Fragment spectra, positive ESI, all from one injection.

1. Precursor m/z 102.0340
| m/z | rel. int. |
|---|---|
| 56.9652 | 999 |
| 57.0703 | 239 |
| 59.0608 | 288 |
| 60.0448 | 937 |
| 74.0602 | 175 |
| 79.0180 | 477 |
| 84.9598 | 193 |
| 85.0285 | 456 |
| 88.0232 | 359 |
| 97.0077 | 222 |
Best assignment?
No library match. No confident formula. Retention time: 1.1 min.

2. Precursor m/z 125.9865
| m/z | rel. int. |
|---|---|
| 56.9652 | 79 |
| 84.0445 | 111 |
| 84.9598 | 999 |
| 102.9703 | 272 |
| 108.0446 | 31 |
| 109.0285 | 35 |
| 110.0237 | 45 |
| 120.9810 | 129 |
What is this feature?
Reads as calcium adduct ion (CaC3H4NO2+). Confidence 0.65. Retention time: 1.0 min.

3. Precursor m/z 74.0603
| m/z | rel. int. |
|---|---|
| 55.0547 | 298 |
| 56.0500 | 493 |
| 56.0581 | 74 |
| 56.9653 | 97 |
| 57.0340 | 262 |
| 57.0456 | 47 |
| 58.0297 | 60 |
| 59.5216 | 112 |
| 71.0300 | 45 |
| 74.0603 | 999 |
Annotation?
Ion C3H8NO+, likely [M+H]+ of C3H7NO; structure open. This scan alone may not settle the call. Confidence 0.93. Retention time: 1.0 min.
Ranked candidates for C3H7NO [M+H]+: Propanamide, CCC(N)=O: 0.32 | Aminoacetone, CC(=O)CN: 0.16 | 3-Aminopropanal, NCCC=O: 0.03 | none of these: 0.49
Annotated peaks: 74.0603 C3H8NO+ (precursor) | 58.0297 C2H4NO+ loss of CH4 | 57.0340 C3H5O+ loss of NH3 | 56.0500 C3H6N+ loss of H2O

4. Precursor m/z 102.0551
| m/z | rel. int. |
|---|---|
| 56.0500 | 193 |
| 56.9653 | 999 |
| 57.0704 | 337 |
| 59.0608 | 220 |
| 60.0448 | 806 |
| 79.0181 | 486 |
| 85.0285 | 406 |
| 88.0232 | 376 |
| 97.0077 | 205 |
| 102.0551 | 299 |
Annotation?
Ion formula C4H8NO2+; adduct and structure open. Some main peaks are unassigned, so the spectrum may be mixed. Retention time: 1.0 min.

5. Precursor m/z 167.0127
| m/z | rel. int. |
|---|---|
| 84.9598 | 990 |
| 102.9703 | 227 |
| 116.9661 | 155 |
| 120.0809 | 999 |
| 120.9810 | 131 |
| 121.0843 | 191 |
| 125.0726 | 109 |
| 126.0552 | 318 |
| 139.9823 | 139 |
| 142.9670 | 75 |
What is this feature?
Likely inorganic or metal-containing ion. This scan alone may not settle the call. Confidence 0.78. Retention time: 1.1 min.

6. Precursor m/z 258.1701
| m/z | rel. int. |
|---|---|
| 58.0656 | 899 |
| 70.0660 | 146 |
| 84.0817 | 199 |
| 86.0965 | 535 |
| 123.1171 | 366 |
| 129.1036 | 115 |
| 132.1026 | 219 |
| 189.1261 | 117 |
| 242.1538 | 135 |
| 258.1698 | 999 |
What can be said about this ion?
Tentative composition C13H24NO4+. The call may need more than this one scan. Confidence 0.75. Retention time: 1.0 min.
Ranked candidates for C13H23NO4 [M+H]+: 4-oxo-4-(2,2,6,6-tetramethylpiperidin-4-yl)oxybutanoic acid, CC1(C)CC(OC(=O)CCC(=O)O)CC(C)(C)N1: 0.32 | COC(=O)CC(=O)OC1CC(C)(C)NC(C)(C)C1: 0.05 | none of these: 0.63
Annotated peaks: 258.1698 C13H24NO4+ (precursor) | 132.1026 C6H14NO2+ | 123.1171 C9H15+ | 86.0965 C5H12N+ | 84.0817 C5H10N+ | 70.0660 C4H8N+ | 58.0656 C3H8N+

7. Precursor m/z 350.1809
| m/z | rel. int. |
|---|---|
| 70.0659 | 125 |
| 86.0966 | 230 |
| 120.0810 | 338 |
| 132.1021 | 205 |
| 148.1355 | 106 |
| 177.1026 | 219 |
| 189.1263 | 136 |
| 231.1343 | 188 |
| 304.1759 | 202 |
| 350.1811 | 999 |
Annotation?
Tentative composition C15H28NO8+. This scan alone may not settle the call. Confidence 0.74. Retention time: 1.0 min.
Annotated peaks: 350.1811 C15H28NO8+ (precursor) | 304.1759 C14H26NO6+ loss of CH2O2 | 189.1263 C13H17O+ | 132.1021 C6H14NO2+ | 120.0810 C8H10N+ | 86.0966 C5H12N+ | 70.0659 C4H8N+

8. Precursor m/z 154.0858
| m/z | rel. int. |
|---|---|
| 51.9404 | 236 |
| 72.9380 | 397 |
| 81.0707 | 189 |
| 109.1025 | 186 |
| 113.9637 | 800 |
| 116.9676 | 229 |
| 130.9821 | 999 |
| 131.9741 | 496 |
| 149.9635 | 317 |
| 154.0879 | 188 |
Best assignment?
Ion C8H12NO2+, likely [M+H]+ of C8H11NO2; structure open. Some main peaks are unassigned, so the spectrum may be mixed. Retention time: 1.1 min.

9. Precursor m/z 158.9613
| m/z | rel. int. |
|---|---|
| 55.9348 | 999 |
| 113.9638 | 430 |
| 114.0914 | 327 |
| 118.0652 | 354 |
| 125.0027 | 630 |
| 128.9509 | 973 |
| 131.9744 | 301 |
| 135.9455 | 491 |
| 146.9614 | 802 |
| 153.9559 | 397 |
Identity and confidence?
Likely inorganic or metal-containing ion. Confidence 0.80. Retention time: 1.1 min.

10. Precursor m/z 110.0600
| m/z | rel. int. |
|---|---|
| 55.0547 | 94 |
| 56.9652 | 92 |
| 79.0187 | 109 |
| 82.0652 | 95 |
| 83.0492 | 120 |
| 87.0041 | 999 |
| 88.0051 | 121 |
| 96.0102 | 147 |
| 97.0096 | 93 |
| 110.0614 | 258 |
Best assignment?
Tentative composition C6H8NO+. This scan alone may not settle the call. Some main peaks are unassigned, so the spectrum may be mixed. Retention time: 1.1 min.

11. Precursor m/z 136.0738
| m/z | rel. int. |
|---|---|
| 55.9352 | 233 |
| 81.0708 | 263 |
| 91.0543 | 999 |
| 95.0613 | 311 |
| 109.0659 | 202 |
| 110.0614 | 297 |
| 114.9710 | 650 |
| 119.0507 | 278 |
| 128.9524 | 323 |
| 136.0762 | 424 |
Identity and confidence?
Ion formula C6H11NNaO+; adduct and structure open. This ion alone may not settle the call. Retention time: 1.0 min.

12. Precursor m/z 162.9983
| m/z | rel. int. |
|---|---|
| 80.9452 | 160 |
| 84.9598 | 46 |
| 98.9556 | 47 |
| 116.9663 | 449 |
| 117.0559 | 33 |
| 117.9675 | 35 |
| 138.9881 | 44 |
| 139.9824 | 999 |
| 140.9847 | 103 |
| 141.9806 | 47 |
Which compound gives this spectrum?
Likely inorganic or metal-containing ion. Confidence 0.80. Retention time: 1.0 min.

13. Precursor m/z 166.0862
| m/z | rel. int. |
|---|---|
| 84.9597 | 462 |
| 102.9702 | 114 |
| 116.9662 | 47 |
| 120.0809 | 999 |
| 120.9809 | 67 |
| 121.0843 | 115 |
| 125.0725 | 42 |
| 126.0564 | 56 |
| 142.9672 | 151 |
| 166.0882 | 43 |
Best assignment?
[M+H]+ of C9H11NO2, probably Phenylalanine, NC(Cc1ccccc1)C(=O)O. Confidence 0.81. Retention time: 1.1 min.
Ranked candidates for C9H11NO2 [M+H]+: Phenylalanine, NC(Cc1ccccc1)C(=O)O: 0.81 | none of these: 0.19
Annotated peaks: 166.0882 C9H12NO2+ (precursor) | 120.0809 C8H10N+ phenylalanine immonium

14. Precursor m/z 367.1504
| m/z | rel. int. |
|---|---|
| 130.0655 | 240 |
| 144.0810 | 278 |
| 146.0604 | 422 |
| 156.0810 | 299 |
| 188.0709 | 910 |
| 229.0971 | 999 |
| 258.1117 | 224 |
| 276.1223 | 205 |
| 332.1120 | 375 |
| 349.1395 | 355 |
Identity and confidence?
[M+H]+ of C17H22N2O7; probably 1-beta-D-Glucopyranosyl-L-tryptophan, NC(Cc1cn(C2OC(CO)C(O)C(O)C2O)c2ccccc12)C(=O)O or a near isomer. Confidence 0.85. Retention time: 1.0 min.
Ranked candidates for C17H22N2O7 [M+H]+: Tryptophan 2-C-mannoside, NC(Cc1c(C2OC(CO)C(O)C(O)C2O)[nH]c2ccccc12)C(=O)O: 0.30 | 1-beta-D-Glucopyranosyl-L-tryptophan, NC(Cc1cn(C2OC(CO)C(O)C(O)C2O)c2ccccc12)C(=O)O: 0.22 | O=C(O)C1Cc2c([nH]c3ccccc23)C(C(O)C(O)C(O)C(O)CO)N1: 0.03 | none of these: 0.45
Annotated peaks: 349.1395 C17H21N2O6+ loss of H2O | 332.1120 C17H18NO6+ loss of H2O + NH3 | 276.1223 C15H18NO4+ loss of C2H5NO3 | 258.1117 C15H16NO3+ | 229.0971 C13H13N2O2+ | 188.0709 C11H10NO2+ | 156.0810 C11H10N+ | 146.0604 C9H8NO+ | 144.0810 C10H10N+ | 130.0655 C9H8N+

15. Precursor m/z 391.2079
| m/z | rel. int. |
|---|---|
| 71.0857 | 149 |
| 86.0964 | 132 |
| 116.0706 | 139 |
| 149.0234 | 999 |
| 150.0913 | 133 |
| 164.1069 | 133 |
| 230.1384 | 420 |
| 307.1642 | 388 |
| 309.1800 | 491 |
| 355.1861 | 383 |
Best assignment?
Ion C17H31N2O8+, likely [M+H]+ of C17H30N2O8; structure open. This scan alone may not settle the call. Confidence 0.85. Retention time: 1.1 min.
Annotated peaks: 355.1861 C17H27N2O6+ loss of 2 H2O | 309.1800 C16H25N2O4+ loss of CH6O4 | 307.1642 C16H23N2O4+ loss of CH8O4 | 230.1384 C11H20NO4+ | 164.1069 C10H14NO+ | 150.0913 C9H12NO+ | 149.0234 C8H5O3+ | 116.0706 C5H10NO2+ | 86.0964 C5H12N+ | 71.0857 C5H11+

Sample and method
Species: Mus musculus
Acquired on: Q-Exactive
Preparation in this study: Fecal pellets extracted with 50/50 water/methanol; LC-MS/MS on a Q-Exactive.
Sample: latitude and longitude as deposited: 32.84 N, 117.26 W; medium: high-fat diet; genotype: LDLR knockout; material: feces; dose: 8 weeks; setting: On counter; treatment: room air control; cage: 3; time: collection 16; extract: 50/50 water/methanol
Study: Mouse Fecal Metabolites
